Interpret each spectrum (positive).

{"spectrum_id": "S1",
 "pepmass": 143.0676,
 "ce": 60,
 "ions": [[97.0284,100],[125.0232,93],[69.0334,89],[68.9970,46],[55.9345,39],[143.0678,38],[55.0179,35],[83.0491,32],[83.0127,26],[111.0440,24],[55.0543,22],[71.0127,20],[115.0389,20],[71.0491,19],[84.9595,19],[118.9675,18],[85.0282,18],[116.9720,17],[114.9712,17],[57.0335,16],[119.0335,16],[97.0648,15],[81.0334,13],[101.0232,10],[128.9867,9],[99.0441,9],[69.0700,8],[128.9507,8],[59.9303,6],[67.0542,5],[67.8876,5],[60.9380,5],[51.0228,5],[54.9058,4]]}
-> By mass alone: 99.0441 C5H7O2+, 97.0284 C5H5O2+, 85.0282 C4H5O2+, 83.0127 C4H3O2+, 71.0491 C4H7O+, 71.0127 C3H3O2+, 69.0334 C4H5O+. Observed at 38 s.

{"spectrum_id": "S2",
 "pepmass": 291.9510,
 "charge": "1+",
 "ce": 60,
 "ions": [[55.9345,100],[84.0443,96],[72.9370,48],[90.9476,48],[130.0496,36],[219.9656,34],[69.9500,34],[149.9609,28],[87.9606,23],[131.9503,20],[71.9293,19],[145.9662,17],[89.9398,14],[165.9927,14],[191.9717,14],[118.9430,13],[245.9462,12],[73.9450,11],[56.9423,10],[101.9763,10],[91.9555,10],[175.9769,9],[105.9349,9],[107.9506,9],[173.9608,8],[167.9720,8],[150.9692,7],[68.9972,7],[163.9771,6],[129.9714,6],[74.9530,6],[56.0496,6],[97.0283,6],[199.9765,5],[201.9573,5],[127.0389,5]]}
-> Likely inorganic or metal-containing ion. Observed at 44 s.

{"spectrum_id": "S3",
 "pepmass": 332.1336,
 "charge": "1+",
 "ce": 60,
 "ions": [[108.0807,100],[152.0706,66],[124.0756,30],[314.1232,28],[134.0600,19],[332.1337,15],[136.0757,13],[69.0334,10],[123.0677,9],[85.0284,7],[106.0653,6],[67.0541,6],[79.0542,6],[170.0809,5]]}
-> [M+H]+ of C14H21NO8; a weak lead is Pyridoxine + O-Hex, Cc1ncc(COC2OC(CO)C(O)C(O)C2O)c(CO)c1O or something close to it. Likely class: Pyridines and derivatives. Observed at 44 s.
Assigned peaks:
  67.0541: C5H7+
  69.0334: C4H5O+
  79.0542: C6H7+
  85.0284: C4H5O2+
  106.0653: C7H8N+
  108.0807: C7H10N+
  124.0756: C7H10NO+
  134.0600: C8H8NO+
  136.0757: C8H10NO+
  152.0706: C8H10NO2+
  170.0809: C8H12NO3+
  314.1232: C14H20NO7+ (H2O lost)
  332.1337: C14H22NO8+ precursor
Candidates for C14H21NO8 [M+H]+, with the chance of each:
  Pyridoxine + O-Hex, Cc1ncc(COC2OC(CO)C(O)C(O)C2O)c(CO)c1O, p=24%
  Cc1ncc(COCC2OC(O)C(O)C(O)C2O)c(CO)c1O, p=6%
  Cc1ncc(COC2(CO)OC(CO)C(O)C2O)c(CO)c1O, p=4%
  other, p=66%

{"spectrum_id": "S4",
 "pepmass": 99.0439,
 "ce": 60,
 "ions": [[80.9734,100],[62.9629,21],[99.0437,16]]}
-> Ion formula probably C5H7O2+. The spectrum may be mixed. Observed at 46 s.

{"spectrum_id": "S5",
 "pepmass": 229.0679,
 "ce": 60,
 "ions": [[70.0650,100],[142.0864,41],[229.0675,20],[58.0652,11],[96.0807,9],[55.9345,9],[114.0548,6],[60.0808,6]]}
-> By mass alone: 70.0650 C4H8N+, 58.0652 C3H8N+. Observed at 46 s.

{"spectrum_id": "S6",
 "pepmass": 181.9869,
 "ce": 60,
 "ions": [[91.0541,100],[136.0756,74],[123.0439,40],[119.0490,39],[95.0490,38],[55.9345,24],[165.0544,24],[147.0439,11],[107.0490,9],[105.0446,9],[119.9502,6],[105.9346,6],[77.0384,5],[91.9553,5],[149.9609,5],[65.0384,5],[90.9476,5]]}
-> Likely inorganic or metal-containing ion. A better scan would help confirm this. The spectrum may be mixed. Observed at 47 s.

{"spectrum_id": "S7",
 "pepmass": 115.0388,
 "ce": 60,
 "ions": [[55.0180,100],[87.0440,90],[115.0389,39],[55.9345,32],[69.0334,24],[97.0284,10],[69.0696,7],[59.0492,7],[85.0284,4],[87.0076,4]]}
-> Likely formula C5H6O3 ([M+H]+, ion C5H7O3+). Observed at 49 s.
Assigned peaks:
  55.0180: C3H3O+ (C2H4O2 lost)
  59.0492: C3H7O+ (C2O2 lost)
  69.0334: C4H5O+ (CH2O2 lost)
  85.0284: C4H5O2+ (CH2O lost)
  87.0076: C3H3O3+ (C2H4 lost)
  87.0440: C4H7O2+ (CO lost)
  97.0284: C5H5O2+ (H2O lost)
  115.0389: C5H7O3+ precursor
Candidates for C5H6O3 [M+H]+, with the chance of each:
  CC1=C(O)C(=O)CO1, p=6%
  1,4-dioxepin-6-one, O=C1COC=COC1, p=4%
  methyl 2-oxobut-3-enoate, C=CC(=O)C(=O)OC, p=3%
  other, p=87%

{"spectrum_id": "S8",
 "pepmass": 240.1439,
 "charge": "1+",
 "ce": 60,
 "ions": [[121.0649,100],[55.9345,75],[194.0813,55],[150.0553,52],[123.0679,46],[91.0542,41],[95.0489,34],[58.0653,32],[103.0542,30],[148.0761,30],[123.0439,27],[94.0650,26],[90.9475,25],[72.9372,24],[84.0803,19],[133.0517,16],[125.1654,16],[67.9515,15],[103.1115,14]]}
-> Ion formula probably C9H22NO6+. This spectrum alone may not be enough to confirm it. Observed at 51 s.
Assigned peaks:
  91.0542: C7H7+
  95.0489: C6H7O+
  103.0542: C8H7+
  103.1115: C6H15O+
  121.0649: C8H9O+
  123.0439: C7H7O2+

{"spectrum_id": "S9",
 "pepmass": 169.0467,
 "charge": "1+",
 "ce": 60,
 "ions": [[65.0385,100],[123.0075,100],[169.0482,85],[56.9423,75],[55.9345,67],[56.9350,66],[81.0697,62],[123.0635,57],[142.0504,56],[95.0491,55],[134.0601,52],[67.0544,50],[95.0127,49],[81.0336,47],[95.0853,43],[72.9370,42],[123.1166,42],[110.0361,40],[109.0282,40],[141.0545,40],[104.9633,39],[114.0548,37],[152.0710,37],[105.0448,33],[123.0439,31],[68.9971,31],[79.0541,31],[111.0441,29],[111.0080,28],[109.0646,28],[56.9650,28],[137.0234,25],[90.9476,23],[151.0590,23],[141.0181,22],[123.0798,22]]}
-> Ion formula probably C6H10NaO4+. A better scan would help confirm this. Much of the strong signal is not assigned to this ion. Observed at 51 s.

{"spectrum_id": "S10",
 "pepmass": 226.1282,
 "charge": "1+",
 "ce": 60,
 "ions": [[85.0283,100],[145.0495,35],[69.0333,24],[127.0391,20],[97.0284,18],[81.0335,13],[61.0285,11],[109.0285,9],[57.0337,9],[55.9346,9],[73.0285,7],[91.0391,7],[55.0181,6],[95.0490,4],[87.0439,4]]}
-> [M+NH4]+ of C8H16O6; a weak lead is Eleutheroside C, CCOC1OC(CO)C(O)C(O)C1O or something close to it. Likely class: Organooxygen compounds. Observed at 52 s.
Assigned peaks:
  55.0181: C3H3O+
  57.0337: C3H5O+
  61.0285: C2H5O2+
  69.0333: C4H5O+
  73.0285: C3H5O2+
  81.0335: C5H5O+
  85.0283: C4H5O2+
  87.0439: C4H7O2+
  91.0391: C3H7O3+
  95.0490: C6H7O+
  97.0284: C5H5O2+
  109.0285: C6H5O2+
  127.0391: C6H7O3+ (C2H13NO3 lost)
  145.0495: C6H9O4+ (C2H11NO2 lost)
Candidates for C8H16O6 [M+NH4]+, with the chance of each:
  Eleutheroside C, CCOC1OC(CO)C(O)C(O)C1O, p=62%
  5-ethoxy-2-(hydroxymethyl)oxane-3,4,5-triol, CCOC1(O)COC(CO)C(O)C1O, p=5%
  other, p=33%

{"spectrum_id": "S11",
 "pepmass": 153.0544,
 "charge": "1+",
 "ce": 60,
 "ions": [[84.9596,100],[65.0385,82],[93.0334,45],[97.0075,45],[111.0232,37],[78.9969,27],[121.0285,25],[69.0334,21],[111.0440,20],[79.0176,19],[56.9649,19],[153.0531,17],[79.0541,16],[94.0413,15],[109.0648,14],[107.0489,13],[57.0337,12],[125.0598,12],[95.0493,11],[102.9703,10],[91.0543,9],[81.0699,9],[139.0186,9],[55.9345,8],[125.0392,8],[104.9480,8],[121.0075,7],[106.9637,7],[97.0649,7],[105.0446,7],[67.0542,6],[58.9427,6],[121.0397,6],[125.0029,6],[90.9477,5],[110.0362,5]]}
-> Ion formula probably C8H9O3+. May be an in-source fragment. Observed at 53 s.
Assigned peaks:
  57.0337: C3H5O+ (C5H4O2 lost)
  65.0385: C5H5+ (C3H4O3 lost)
  67.0542: C5H7+ (C3H2O3 lost)
  69.0334: C4H5O+ (C4H4O2 lost)
  79.0176: C5H3O+ (C3H6O2 lost)
  79.0541: C6H7+ (C2H2O3 lost)
  81.0699: C6H9+ (C2O3 lost)
  91.0543: C7H7+ (CH2O3 lost)
  93.0334: C6H5O+ (C2H4O2 lost)
  94.0413: C6H6O+•
  95.0493: C6H7O+ (C2H2O2 lost)
  97.0649: C6H9O+ (C2O2 lost)
  107.0489: C7H7O+ (CH2O2 lost)
  109.0648: C7H9O+ (CO2 lost)
  111.0440: C6H7O2+ (C2H2O lost)
  121.0285: C7H5O2+ (CH4O lost)
  125.0598: C7H9O2+ (CO lost)
  153.0531: C8H9O3+ precursor

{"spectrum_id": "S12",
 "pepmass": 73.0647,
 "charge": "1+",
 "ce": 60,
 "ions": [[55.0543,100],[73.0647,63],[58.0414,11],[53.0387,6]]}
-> Likely formula C4H8O ([M+H]+, ion C4H9O+). Likely class: Organooxygen compounds. Observed at 53 s.
Assigned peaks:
  55.0543: C4H7+ (H2O lost)
  73.0647: C4H9O+ precursor
Candidates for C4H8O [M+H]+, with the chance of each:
  Butanone, CCC(C)=O, p=30%
  2-methylpropanal, CC(C)C=O, p=11%
  other, p=59%

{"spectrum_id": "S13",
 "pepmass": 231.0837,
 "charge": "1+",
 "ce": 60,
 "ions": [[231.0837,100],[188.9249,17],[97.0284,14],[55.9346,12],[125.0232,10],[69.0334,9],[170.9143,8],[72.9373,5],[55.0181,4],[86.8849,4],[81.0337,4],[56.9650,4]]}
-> Composition C8H16NaO6+; not identified further. This ion alone may not settle the call. Observed at 53 s.

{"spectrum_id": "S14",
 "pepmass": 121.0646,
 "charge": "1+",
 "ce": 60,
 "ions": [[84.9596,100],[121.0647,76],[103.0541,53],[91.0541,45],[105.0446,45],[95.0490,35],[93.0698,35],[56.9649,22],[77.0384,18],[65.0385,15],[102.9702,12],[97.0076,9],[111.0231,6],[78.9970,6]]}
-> Composition C8H9O+; not identified further. Observed at 54 s.
Assigned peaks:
  65.0385: C5H5+ (C3H4O lost)
  77.0384: C6H5+ (C2H4O lost)
  91.0541: C7H7+ (CH2O lost)
  93.0698: C7H9+ (CO lost)
  95.0490: C6H7O+ (C2H2 lost)
  103.0541: C8H7+ (H2O lost)
  121.0647: C8H9O+ precursor

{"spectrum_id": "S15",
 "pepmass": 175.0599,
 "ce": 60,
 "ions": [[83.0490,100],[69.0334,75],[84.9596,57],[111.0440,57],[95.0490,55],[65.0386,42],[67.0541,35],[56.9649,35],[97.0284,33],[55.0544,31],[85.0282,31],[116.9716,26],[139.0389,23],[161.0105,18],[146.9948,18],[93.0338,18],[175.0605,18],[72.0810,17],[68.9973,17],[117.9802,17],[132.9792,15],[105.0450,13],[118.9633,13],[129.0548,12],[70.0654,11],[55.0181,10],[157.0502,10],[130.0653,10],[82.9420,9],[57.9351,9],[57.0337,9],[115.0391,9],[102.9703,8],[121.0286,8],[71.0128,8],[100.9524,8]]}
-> Neutral losses: 2 H2O to 139.0389, CH2O2 to 129.0548, CH2O2 + H2O to 111.0440. By mass alone: 157.0502 C8H5N4+, 129.0548 C6H9O3+, 115.0391 C5H7O3+, 111.0440 C6H7O2+, 105.0450 C6H5N2+, 97.0284 C5H5O2+, 95.0490 C6H7O+, 85.0282 C4H5O2+, 83.0490 C5H7O+, 71.0128 C3H3O2+, 70.0654 C4H8N+, 69.0334 C4H5O+, 67.0541 C5H7+, 65.0386 C5H5+, 57.0337 C3H5O+, 55.0544 C4H7+, 55.0181 C3H3O+. Observed at 55 s.

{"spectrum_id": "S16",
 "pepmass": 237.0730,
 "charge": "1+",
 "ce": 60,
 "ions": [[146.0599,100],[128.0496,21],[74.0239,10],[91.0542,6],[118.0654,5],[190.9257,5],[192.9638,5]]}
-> By mass alone: 128.0496 C9H6N+, 118.0654 C8H8N+, 91.0542 C7H7+, 74.0239 C2H4NO2+. Observed at 55 s.

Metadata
Organism: Quercus ilex
Acquired on: Thermo Q Exactive Orbitrap
Treatment: control (watered, not inoculated)
Material: leaf
Method: positive mode
Time: day 12
Sample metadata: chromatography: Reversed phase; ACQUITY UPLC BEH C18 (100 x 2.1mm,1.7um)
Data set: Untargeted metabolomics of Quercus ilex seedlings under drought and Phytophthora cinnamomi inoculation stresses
